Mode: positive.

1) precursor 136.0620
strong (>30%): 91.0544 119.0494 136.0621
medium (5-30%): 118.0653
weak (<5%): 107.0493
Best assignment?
The ion is C5H6N5+. Much of the strong signal is not assigned to this ion. It comes off at 2.0 min.

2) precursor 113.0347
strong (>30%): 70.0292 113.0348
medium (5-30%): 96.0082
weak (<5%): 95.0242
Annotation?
[M+H]+ of C4H4N2O2, probably Uracil, O=c1cc[nH]c(=O)[nH]1. Likely class: Diazines. Confidence 0.79. It comes off at 2.1 min.
Annotated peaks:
70.0292 = C3H4NO+ loss of HNCO
95.0242 = C4H3N2O+ loss of H2O
96.0082 = C4H2NO2+ loss of NH3
113.0348 = C4H5N2O2+ precursor
Candidates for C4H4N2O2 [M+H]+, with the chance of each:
Uracil, O=c1cc[nH]c(=O)[nH]1: 79%
none of these: 21%

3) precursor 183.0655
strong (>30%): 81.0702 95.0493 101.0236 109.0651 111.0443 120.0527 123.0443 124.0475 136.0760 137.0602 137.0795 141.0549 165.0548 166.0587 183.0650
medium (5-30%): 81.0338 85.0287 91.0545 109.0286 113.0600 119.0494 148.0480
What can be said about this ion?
Ion C9H11O4+, likely [M+H]+ of C9H10O4; structure open. Confidence 0.82. It comes off at 2.1 min.
Annotated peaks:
81.0338 = C5H5O+
81.0702 = C6H9+
85.0287 = C4H5O2+ loss of C5H6O2
91.0545 = C7H7+ loss of C2H4O4
95.0493 = C6H7O+ loss of C3H4O3
101.0236 = C4H5O3+ loss of C5H6O
109.0286 = C6H5O2+ loss of C3H6O2
109.0651 = C7H9O+ loss of C2H2O3
111.0443 = C6H7O2+ loss of C3H4O2
113.0600 = C6H9O2+ loss of C3H2O2
119.0494 = C8H7O+ loss of CH2O2 + H2O
123.0443 = C7H7O2+ loss of C2H4O2
137.0602 = C8H9O2+ loss of CH2O2
141.0549 = C7H9O3+ loss of C2H2O
165.0548 = C9H9O3+ loss of H2O
183.0650 = C9H11O4+ precursor

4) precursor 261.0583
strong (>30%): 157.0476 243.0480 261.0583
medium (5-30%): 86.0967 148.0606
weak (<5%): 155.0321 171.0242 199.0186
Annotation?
Neutral losses: H2O to 243.0480. It comes off at 2.2 min.

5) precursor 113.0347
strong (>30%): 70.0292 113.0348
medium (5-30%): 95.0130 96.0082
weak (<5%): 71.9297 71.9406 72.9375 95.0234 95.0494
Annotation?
[M+H]+ of C4H4N2O2, probably Uracil, O=c1cc[nH]c(=O)[nH]1. Likely class: Diazines. Confidence 0.78. It comes off at 2.2 min.
Annotated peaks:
70.0292 = C3H4NO+ loss of HNCO
95.0234 = C4H3N2O+ loss of H2O
96.0082 = C4H2NO2+ loss of NH3
113.0348 = C4H5N2O2+ precursor
Candidates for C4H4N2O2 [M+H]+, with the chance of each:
Uracil, O=c1cc[nH]c(=O)[nH]1: 78%
none of these: 22%

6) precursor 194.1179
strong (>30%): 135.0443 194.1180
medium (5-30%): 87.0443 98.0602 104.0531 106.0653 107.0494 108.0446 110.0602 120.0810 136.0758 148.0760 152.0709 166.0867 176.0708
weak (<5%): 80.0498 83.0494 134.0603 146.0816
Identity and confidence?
Ion C11H16NO2+, likely [M+H]+ of C11H15NO2; structure open. Confidence 0.84. It comes off at 2.3 min.
Annotated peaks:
80.0498 = C5H6N+
83.0494 = C5H7O+
87.0443 = C4H7O2+
98.0602 = C5H8NO+ loss of C6H8O
106.0653 = C7H8N+ loss of C4H8O2
107.0494 = C7H7O+ loss of C4H9NO
108.0446 = C6H6NO+ loss of C5H10O
110.0602 = C6H8NO+ loss of C5H8O
120.0810 = C8H10N+ loss of C3H6O2
134.0603 = C8H8NO+ loss of C3H8O
135.0443 = C8H7O2+ loss of C3H9N
136.0758 = C8H10NO+ loss of C3H6O
148.0760 = C9H10NO+ loss of C2H6O
152.0709 = C8H10NO2+ loss of C3H6
166.0867 = C9H12NO2+ loss of C2H4
194.1180 = C11H16NO2+ precursor
Candidates, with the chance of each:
isoproterenol, CC(C)NCC(O)c1ccc(O)c(O)c1 as [M+H-H2O]+: 5%
2-phenyl-2-(propylamino)acetic acid, CCCNC(C(=O)O)c1ccccc1 as [M+H]+: 5%
2-phenyl-2-(propan-2-ylamino)acetic acid, CC(C)NC(C(=O)O)c1ccccc1 as [M+H]+: 3%
none of these: 87%

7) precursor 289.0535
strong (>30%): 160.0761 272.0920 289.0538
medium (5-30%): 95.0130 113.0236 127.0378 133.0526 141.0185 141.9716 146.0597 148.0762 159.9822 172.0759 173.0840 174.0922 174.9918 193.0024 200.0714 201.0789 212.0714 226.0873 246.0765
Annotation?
Probably not a sample metabolite as such: calcium adduct ion, CaC9H17N2O4S+. Confidence 0.53. It comes off at 2.3 min.

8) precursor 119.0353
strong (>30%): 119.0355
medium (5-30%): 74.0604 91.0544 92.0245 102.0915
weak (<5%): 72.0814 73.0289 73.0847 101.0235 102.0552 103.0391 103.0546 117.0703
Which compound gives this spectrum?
The ion is C5H3N4+. A better scan would help confirm this. It comes off at 2.4 min.

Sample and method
Sample origin: Solanum lycopersicum
Mass spectrometer: Q Exactive
Study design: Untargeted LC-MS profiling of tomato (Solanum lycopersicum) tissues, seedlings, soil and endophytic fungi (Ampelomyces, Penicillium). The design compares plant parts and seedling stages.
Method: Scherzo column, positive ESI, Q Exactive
Material: Placenta
Extract: methanol-water (1:1)
Project: Tomato Endophyte Positive Mode
Repository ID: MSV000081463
